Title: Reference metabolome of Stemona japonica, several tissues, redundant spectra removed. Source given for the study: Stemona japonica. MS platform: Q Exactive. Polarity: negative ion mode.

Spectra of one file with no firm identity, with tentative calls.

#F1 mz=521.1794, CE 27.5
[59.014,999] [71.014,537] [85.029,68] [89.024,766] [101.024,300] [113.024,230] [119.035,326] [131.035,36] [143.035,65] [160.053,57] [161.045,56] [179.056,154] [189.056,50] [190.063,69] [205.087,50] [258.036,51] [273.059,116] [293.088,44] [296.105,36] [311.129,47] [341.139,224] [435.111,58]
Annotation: Ion formula probably C23H34ClO11-.
Peak assignments: 59.014 C2H3O2- | 71.014 C3H3O2- | 85.029 C4H5O2- | 89.024 C3H5O3- | 101.024 C4H5O3- | 113.024 C5H5O3- | 119.035 C4H7O4- | 143.035 C6H7O4- | 161.045 C6H9O5- | 179.056 C6H11O6- | 189.056 C11H9O3- | 205.087 C12H13O3- | 293.088 C11H17O9- | 341.139 C20H21O5- (C3H13ClO6 lost)

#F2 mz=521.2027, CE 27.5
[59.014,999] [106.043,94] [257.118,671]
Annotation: Ion formula probably C26H33O11-.
Peak assignments: 59.014 C2H3O2- | 257.118 C16H17O3-

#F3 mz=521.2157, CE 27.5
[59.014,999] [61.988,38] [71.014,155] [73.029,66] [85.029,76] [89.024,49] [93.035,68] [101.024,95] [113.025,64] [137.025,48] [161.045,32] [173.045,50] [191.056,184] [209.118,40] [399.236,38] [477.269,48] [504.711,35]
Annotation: Ion formula probably C24H38ClO10-.
Peak assignments: 59.014 C2H3O2- | 71.014 C3H3O2- | 73.029 C3H5O2- | 85.029 C4H5O2- | 89.024 C3H5O3- | 93.035 C6H5O- | 101.024 C4H5O3- | 113.025 C5H5O3- | 137.025 C7H5O3- | 173.045 C7H9O5- | 191.056 C7H11O6- | 209.118 C12H17O3-

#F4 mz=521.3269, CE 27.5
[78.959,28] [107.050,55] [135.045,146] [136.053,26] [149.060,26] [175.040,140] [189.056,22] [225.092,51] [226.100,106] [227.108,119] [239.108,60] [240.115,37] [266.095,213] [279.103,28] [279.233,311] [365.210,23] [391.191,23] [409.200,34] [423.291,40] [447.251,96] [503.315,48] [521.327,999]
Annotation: Ion formula probably C33H45O5-.
Peak assignments: 107.050 C7H7O- | 135.045 C8H7O2- | 149.060 C9H9O2- | 175.040 C10H7O3- | 189.056 C11H9O3- | 225.092 C15H13O2- | 226.100 C15H14O2-• | 227.108 C15H15O2- | 239.108 C16H15O2- | 240.115 C16H16O2-• | 266.095 C17H14O3-• | 279.103 C18H15O3- | 279.233 C18H31O2- | 391.191 C25H27O4- (C8H18O lost) | 423.291 C28H39O3- (C5H6O2 lost) | 503.315 C33H43O4- (H2O lost) | 521.327 C33H45O5- (precursor)

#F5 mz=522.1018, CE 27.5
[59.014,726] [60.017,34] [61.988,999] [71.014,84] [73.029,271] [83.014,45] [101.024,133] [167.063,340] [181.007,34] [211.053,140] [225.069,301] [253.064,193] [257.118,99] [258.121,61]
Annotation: Formula candidates: C19H25NO14P- (score 0.68, explains 94%). If C19H25NO14P-: main product ions: 257.118 C16H17O3-, 253.064 C12H14O4P-, 225.069 C11H14O3P-, 211.053 C10H12O3P-, 101.024 C4H5O3-, 83.014 C4H3O2-, 73.029 C3H5O2-, 71.014 C3H3O2-, 59.014 C2H3O2-.

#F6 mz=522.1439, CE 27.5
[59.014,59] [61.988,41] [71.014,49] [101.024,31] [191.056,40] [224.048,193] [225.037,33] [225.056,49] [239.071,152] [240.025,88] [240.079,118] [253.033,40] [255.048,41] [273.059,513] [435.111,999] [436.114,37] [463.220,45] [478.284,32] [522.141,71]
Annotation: Formula candidates: C24H28NO10S- (score 0.85, explains 90%). Top candidate: [M-H]- of C24H29NO10S. If C24H28NO10S-: fragment formulas: 435.111 C21H23O8S-, 273.059 C15H13O3S-, 255.048 C15H11O2S-, 253.033 C15H9O2S-, 239.071 C15H11O3-, 225.056 C14H9O3-, 191.056 C7H11O6-, 71.014 C3H3O2-, 59.014 C2H3O2-.

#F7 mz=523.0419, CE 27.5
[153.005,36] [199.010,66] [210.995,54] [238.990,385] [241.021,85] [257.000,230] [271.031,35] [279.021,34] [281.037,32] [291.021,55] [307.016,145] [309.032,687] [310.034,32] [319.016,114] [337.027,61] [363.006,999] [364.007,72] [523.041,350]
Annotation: Formula candidates: C25H16O11P- (score 0.19, explains 98%).

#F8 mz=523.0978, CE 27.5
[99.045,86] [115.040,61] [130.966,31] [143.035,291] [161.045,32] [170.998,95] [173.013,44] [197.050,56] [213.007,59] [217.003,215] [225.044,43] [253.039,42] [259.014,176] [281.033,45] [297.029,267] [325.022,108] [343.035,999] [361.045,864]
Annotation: Neutral losses: C6H10O5 to 361.045, C6H12O6 to 343.035. Small ions: 115.040 C5H7O3-, 99.045 C5H7O2-.

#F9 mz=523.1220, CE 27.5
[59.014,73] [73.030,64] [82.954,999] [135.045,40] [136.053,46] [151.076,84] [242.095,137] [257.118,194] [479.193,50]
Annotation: Formula candidates: C21H28ClO13- (score 0.11, explains 92%). Small ions: 73.030 C3H5O2-, 59.014 C2H3O2-.

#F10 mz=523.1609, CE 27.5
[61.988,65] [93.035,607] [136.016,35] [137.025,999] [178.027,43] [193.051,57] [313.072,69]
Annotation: Ion formula probably C28H27O10-.
Peak assignments: 93.035 C6H5O- | 137.025 C7H5O3- | 193.051 C10H9O4- | 313.072 C17H13O6-

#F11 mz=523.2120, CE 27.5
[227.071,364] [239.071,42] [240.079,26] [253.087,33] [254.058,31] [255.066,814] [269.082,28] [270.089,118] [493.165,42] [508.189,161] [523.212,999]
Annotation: Formula candidates: C25H35N2O8S- (score 0.19, explains 100%).

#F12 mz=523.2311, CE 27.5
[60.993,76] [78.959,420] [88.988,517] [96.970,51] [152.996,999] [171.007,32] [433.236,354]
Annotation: Ion formula probably C23H40O11P-.
Peak assignments: 60.993 CHO3- | 78.959 O3P- | 88.988 C2HO4- | 96.970 H2O4P- | 152.996 C3H6O5P- | 433.236 C21H38O7P- (C2H2O4 lost)

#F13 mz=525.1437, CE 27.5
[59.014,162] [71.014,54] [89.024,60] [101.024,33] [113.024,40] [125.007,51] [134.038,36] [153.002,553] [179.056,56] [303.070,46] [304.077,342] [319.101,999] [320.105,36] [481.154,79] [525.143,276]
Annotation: Small ions: 89.024 C3H5O3-, 71.014 C3H3O2-, 59.014 C2H3O2-.

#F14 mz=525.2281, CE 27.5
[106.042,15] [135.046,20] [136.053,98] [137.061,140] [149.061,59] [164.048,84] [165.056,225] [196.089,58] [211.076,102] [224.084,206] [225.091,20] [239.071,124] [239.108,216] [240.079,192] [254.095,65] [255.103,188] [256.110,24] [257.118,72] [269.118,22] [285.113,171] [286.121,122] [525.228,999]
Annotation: Formula candidates: C33H33O6- (score 0.86, explains 98%). Top candidate: [M-H]- of C33H34O6. If C33H33O6-: main product ions: 285.113 C17H17O4-, 269.118 C17H17O3-, 257.118 C16H17O3-, 255.103 C16H15O3-, 239.108 C16H15O2-, 239.071 C15H11O3-, 225.091 C15H13O2-, 211.076 C14H11O2-, 165.056 C9H9O3-, 149.061 C9H9O2-, 137.061 C8H9O2-, 135.046 C8H7O2-.

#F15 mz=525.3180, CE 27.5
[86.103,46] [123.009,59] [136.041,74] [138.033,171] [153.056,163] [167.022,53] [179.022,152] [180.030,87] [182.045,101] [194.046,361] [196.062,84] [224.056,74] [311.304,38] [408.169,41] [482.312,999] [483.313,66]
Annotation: Formula candidates: C27H45N2O8- (score 0.57, explains 80%). Top candidate: [M-H]- of C27H46N2O8. If C27H45N2O8-: main product ions: 482.312 C26H44NO7-, 196.062 C9H10NO4-, 194.046 C9H8NO4-, 182.045 C8H8NO4-, 180.030 C8H6NO4-, 153.056 C8H9O3-, 136.041 C7H6NO2-. Neutral losses: HNCO to 482.312.

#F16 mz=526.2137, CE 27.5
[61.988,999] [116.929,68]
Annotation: Formula candidates: C21H36NO14- (score 0.73, explains 54%).

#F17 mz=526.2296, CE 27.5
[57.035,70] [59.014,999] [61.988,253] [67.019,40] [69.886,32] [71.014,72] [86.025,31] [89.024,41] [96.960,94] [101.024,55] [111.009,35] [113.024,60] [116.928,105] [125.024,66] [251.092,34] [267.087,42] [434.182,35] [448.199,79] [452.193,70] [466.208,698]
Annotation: Ion formula probably C25H36NO11-.
Peak assignments: 57.035 C3H5O- | 59.014 C2H3O2- | 67.019 C4H3O- | 71.014 C3H3O2- | 89.024 C3H5O3- | 101.024 C4H5O3- | 113.024 C5H5O3- | 125.024 C6H5O3- | 267.087 C13H15O6- | 448.199 C23H30NO8- (C2H6O3 lost) | 452.193 C22H30NO9- (C3H6O2 lost) | 466.208 C23H32NO9- (C2H4O2 lost)

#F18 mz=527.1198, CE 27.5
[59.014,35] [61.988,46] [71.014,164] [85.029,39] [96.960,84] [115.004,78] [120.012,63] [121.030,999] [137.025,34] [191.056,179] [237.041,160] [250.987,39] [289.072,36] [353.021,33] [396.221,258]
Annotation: Small ions: 115.004 C4H3O4-, 71.014 C3H3O2-.

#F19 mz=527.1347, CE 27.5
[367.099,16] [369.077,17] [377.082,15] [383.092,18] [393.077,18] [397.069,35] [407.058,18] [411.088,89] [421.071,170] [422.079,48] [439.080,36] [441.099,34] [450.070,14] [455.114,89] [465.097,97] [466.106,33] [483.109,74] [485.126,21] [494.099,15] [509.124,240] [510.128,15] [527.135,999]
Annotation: C30H23O9-; most likely C30H24O9 as [M-H]-. No structure assigned.
Possible structures for C30H24O9 [M-H]- (probability): Chrysoaphin-sl-1, CC1OC(C)C2OC3=CC(=O)c4c(O)c5c6c7c8c9c(c(O)c1c2c9c3c47)C(=O)CC8(O)OC6C(C)OC5C, p=0.32 | other, p=0.68
Peak assignments: 367.099 C24H15O4- (C6H8O5 lost) | 369.077 C23H13O5- (C7H10O4 lost) | 377.082 C25H13O4- (C5H10O5 lost) | 383.092 C24H15O5- (C6H8O4 lost) | 393.077 C25H13O5- (C5H10O4 lost) | 411.088 C25H15O6- (C5H8O3 lost) | 422.079 C26H14O6-• | 441.099 C26H17O7- (C4H6O2 lost) | 455.114 C27H19O7- (C3H4O2 lost) | 465.097 C28H17O7- (C2H6O2 lost) | 466.106 C28H18O7-• | 483.109 C28H19O8- (C2H4O lost) | 485.126 C28H21O8- (C2H2O lost) | 509.124 C30H21O8- (H2O lost) | 527.135 C30H23O9- (precursor)

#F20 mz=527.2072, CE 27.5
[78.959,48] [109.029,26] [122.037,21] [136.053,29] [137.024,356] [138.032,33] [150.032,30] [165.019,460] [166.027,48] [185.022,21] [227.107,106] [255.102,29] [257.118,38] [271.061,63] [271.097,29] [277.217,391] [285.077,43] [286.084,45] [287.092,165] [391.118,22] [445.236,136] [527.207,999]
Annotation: Ion formula probably C32H31O7-.
Peak assignments: 109.029 C6H5O2- | 137.024 C7H5O3- | 165.019 C8H5O4- | 166.027 C8H6O4-• | 227.107 C15H15O2- | 255.102 C16H15O3- | 257.118 C16H17O3- | 271.061 C15H11O5- | 271.097 C16H15O4- | 285.077 C16H13O5- | 287.092 C16H15O5- | 391.118 C23H19O6- (C9H12O lost) | 527.207 C32H31O7- (precursor)

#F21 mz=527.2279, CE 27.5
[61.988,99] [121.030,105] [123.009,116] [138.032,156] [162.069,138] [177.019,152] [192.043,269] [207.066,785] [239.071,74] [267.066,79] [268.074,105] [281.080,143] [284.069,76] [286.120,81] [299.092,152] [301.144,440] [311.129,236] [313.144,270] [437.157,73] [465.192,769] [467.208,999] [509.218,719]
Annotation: Ion formula probably C29H35O9-.
Peak assignments: 121.030 C7H5O2- | 138.032 C7H6O3-• | 162.069 C10H10O2-• | 177.019 C9H5O4- | 192.043 C10H8O4-• | 207.066 C11H11O4- | 239.071 C15H11O3- | 267.066 C16H11O4- | 268.074 C16H12O4-• | 299.092 C17H15O5- | 301.144 C18H21O4- | 311.129 C19H19O4- | 313.144 C19H21O4- | 465.192 C27H29O7- (C2H6O2 lost) | 467.208 C27H31O7- (C2H4O2 lost) | 509.218 C29H33O8- (H2O lost)

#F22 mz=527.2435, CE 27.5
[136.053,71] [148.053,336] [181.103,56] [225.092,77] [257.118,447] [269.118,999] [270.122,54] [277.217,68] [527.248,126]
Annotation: Ion formula probably C33H35O6-.
Peak assignments: 148.053 C9H8O2-• | 181.103 C14H13- | 225.092 C15H13O2- | 257.118 C16H17O3- | 269.118 C17H17O3- | 527.248 C33H35O6- (precursor)
